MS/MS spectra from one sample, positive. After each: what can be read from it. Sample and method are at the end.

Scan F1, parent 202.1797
202.1798 ... 100 precursor | 146.1170 ... 1
123.1166 ... 3 C9H15+ (loss of C2H9NO2) | 102.0916 ... 56 C5H12NO+
85.0655 ... 2 | 62.0607 ... 16 C2H8NO+
What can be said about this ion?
Tentatively 4-Hydroxy-1-(2-hydroxyethyl)-2,2,6,6-tetramethylpiperidine, CC1(C)CC(O)CC(C)(C)N1CCO or a related isomer (C11H23NO2, [M+H]+). Likely class: Piperidines. Observed at 997 s.
Chance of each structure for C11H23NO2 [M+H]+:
  4-Hydroxy-1-(2-hydroxyethyl)-2,2,6,6-tetramethylpiperidine, CC1(C)CC(O)CC(C)(C)N1CCO 39%
  1-(2-hydroxyethyl)-2,2,5,6-tetramethylpiperidin-4-ol, CC1C(O)CC(C)(C)N(CCO)C1C 4%
  1-(2-hydroxyethyl)-2,2,5,5-tetramethylpiperidin-4-ol, CC1(C)CN(CCO)C(C)(C)CC1O 4%
  something else 53%

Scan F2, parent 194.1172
194.1172 ... 100 precursor | 135.0440 ... 61 C8H7O2+ (loss of C3H9N)
107.0490 ... 2 | 58.0659 ... 15 C3H8N+
What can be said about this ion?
[M]+ of C11H16NO2; best candidate, uncertain: (4-carboxyphenyl)methyl-trimethylazanium, C[N+](C)(C)Cc1ccc(C(=O)O)cc1. Observed at 997 s.
Chance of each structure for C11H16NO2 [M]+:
  (4-carboxyphenyl)methyl-trimethylazanium, C[N+](C)(C)Cc1ccc(C(=O)O)cc1 58%
  (3-carboxyphenyl)methyl-trimethylazanium, C[N+](C)(C)Cc1cccc(C(=O)O)c1 6%
  something else 36%

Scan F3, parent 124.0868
124.0867 ... 100 precursor | 119.0189 ... 12
107.0605 ... 4 C6H7N2+ (loss of NH3) | 96.0450 ... 2
83.0608 ... 11 C4H7N2+ (loss of C2H3N)
Annotation?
Ion formula C6H10N3+; adduct and structure open. Observed at 1001 s.

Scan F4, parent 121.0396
121.0396 ... 100 precursor | 93.0451 ... 71 C5H5N2+ (loss of CO)
68.9393 ... 3
Identity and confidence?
Ion formula C6H5N2O+; adduct and structure open. A better scan would help confirm this. Observed at 1002 s.
Chance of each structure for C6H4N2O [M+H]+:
  2-formylpyrrole-1-carbonitrile, N#Cn1cccc1C=O 4%
  pyrrolo[1,2-a]imidazol-5-one, O=C1C=Cc2nccn21 3%
  5-formyl-1H-pyrrole-2-carbonitrile, N#Cc1ccc(C=O)[nH]1 3%
  something else 90%

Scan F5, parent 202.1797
202.1797 ... 100 precursor | 123.1165 ... 1
102.0916 ... 56 C5H12NO+ | 85.0652 ... 4 C5H9O+
84.0812 ... 1 | 62.0607 ... 14 C2H8NO+
What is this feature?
Tentatively 4-Hydroxy-1-(2-hydroxyethyl)-2,2,6,6-tetramethylpiperidine, CC1(C)CC(O)CC(C)(C)N1CCO or a related isomer (C11H23NO2, [M+H]+). Likely class: Piperidines. Observed at 1009 s.
Chance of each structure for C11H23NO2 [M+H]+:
  4-Hydroxy-1-(2-hydroxyethyl)-2,2,6,6-tetramethylpiperidine, CC1(C)CC(O)CC(C)(C)N1CCO 39%
  1-(2-hydroxyethyl)-2,2,5,6-tetramethylpiperidin-4-ol, CC1C(O)CC(C)(C)N(CCO)C1C 4%
  1-(2-hydroxyethyl)-2,2,5,5-tetramethylpiperidin-4-ol, CC1(C)CN(CCO)C(C)(C)CC1O 4%
  something else 53%

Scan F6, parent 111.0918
111.0918 ... 100 precursor | 108.9059 ... 1
96.0684 ... 7 | 93.0454 ... 3
84.0810 ... 1 C5H10N+ (loss of HCN) | 83.0608 ... 4 C4H7N2+ (loss of C2H4)
70.0657 ... 15 C4H8N+ (loss of C2H3N) | 70.0406 ... 20
69.0452 ... 1 C3H5N2+ (loss of C3H6)
What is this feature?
Tentative composition C6H11N2+. Observed at 1009 s.

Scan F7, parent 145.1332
145.1332 ... 35 precursor | 121.9662 ... 26
103.0869 ... 21 C4H11N2O+ (loss of C3H6) | 86.0604 ... 4
62.9296 ... 10 | 61.0403 ... 23
60.0814 ... 100 C3H10N+ (loss of C4H7NO)
Which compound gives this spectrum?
Tentatively 1,3-Dipropan-2-ylurea, CC(C)NC(=O)NC(C)C or a related isomer (C7H16N2O, [M+H]+). Likely class: Organic carbonic acids and derivatives. Observed at 1011 s.
Chance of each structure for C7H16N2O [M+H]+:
  1,3-Dipropan-2-ylurea, CC(C)NC(=O)NC(C)C 50%
  something else 50%

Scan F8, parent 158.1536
158.1537 ... 100 precursor | 123.1169 ... 5 C9H15+ (loss of H2O + NH3)
116.9715 ... 1 | 102.0916 ... 6 C5H12NO+ (loss of C4H8)
85.0652 ... 2 C5H9O+ (loss of C4H11N) | 58.0658 ... 23 C3H8N+
What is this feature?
[M+H]+ of C9H19NO, probably 2,2,6,6-Tetramethyl-4-piperidinol, CC1(C)CC(O)CC(C)(C)N1. Observed at 1013 s.
Chance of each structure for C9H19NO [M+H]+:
  2,2,6,6-Tetramethyl-4-piperidinol, CC1(C)CC(O)CC(C)(C)N1 77%
  something else 23%

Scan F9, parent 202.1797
202.1797 ... 100 precursor | 123.1166 ... 3 C9H15+ (loss of C2H9NO2)
102.0916 ... 57 C5H12NO+ | 85.0650 ... 4 C5H9O+
62.0607 ... 15 C2H8NO+
What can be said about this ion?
Tentatively 4-Hydroxy-1-(2-hydroxyethyl)-2,2,6,6-tetramethylpiperidine, CC1(C)CC(O)CC(C)(C)N1CCO or a related isomer (C11H23NO2, [M+H]+). Likely class: Piperidines. Observed at 1020 s.
Chance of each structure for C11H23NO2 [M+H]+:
  4-Hydroxy-1-(2-hydroxyethyl)-2,2,6,6-tetramethylpiperidine, CC1(C)CC(O)CC(C)(C)N1CCO 39%
  1-(2-hydroxyethyl)-2,2,5,6-tetramethylpiperidin-4-ol, CC1C(O)CC(C)(C)N(CCO)C1C 4%
  1-(2-hydroxyethyl)-2,2,5,5-tetramethylpiperidin-4-ol, CC1(C)CN(CCO)C(C)(C)CC1O 4%
  something else 53%

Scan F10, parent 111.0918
111.0918 ... 100 precursor | 96.0686 ... 8
93.0450 ... 3 | 84.0813 ... 1 C5H10N+ (loss of HCN)
83.0609 ... 5 C4H7N2+ (loss of C2H4) | 74.9675 ... 1
70.0656 ... 15 C4H8N+ (loss of C2H3N) | 70.0405 ... 15
69.0452 ... 2 C3H5N2+ (loss of C3H6) | 56.0501 ... 1 C3H6N+ (loss of C3H5N)
What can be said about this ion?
Tentative composition C6H11N2+. Observed at 1020 s.

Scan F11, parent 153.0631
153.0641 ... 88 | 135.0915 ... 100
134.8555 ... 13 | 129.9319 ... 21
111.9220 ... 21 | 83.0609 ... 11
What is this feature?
Low-mass fragments fit 83.0609 C4H7N2+. Observed at 1021 s.

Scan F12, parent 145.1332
145.1335 ... 48 precursor | 121.9661 ... 16
103.0869 ... 16 C4H11N2O+ (loss of C3H6) | 62.9299 ... 3
61.0403 ... 30 | 60.0815 ... 100 C3H10N+ (loss of C4H7NO)
Best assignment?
Tentatively 1,3-Dipropan-2-ylurea, CC(C)NC(=O)NC(C)C or a related isomer (C7H16N2O, [M+H]+). Likely class: Organic carbonic acids and derivatives. Observed at 1022 s.
Chance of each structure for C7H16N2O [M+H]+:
  1,3-Dipropan-2-ylurea, CC(C)NC(=O)NC(C)C 50%
  something else 50%

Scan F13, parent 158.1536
158.1536 ... 100 precursor | 123.1168 ... 7 C9H15+ (loss of H2O + NH3)
102.0914 ... 8 C5H12NO+ (loss of C4H8) | 88.8676 ... 1
85.0654 ... 3 C5H9O+ (loss of C4H11N) | 84.0812 ... 2 C5H10N+ tetrahydropyridinium (piperidine type)
58.0658 ... 24 C3H8N+ | 57.0705 ... 2 C4H9+
Which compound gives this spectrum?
[M+H]+ of C9H19NO, probably 2,2,6,6-Tetramethyl-4-piperidinol, CC1(C)CC(O)CC(C)(C)N1. Observed at 1025 s.
Chance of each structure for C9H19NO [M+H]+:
  2,2,6,6-Tetramethyl-4-piperidinol, CC1(C)CC(O)CC(C)(C)N1 77%
  something else 23%

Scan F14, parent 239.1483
196.9836 ... 3 | 133.0857 ... 34 C6H13O3+
110.1393 ... 3 | 96.9249 ... 3
89.0601 ... 100 C4H9O2+
Identity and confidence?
[M+H]+ of C10H22O6; best candidate, uncertain: pentaethylene glycol, OCCOCCOCCOCCOCCO. Likely class: Organooxygen compounds. Observed at 1029 s.
Chance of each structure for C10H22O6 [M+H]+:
  pentaethylene glycol, OCCOCCOCCOCCOCCO 63%
  something else 37%

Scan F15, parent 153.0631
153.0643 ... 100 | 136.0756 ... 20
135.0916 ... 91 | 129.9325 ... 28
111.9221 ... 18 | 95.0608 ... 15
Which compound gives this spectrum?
Not annotated. Observed at 1032 s.

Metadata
Species: Homo sapiens
Acquired on: Q-Exactive HF
Study design: Metabolomic and lipidomic profiling of samples from people taking part in intensive mindfulness training retreats. Samples were collected before and after the training to look for molecular changes linked to mindfulness.
Run details: treatment: before mindfulness training (control); time: before training
Title: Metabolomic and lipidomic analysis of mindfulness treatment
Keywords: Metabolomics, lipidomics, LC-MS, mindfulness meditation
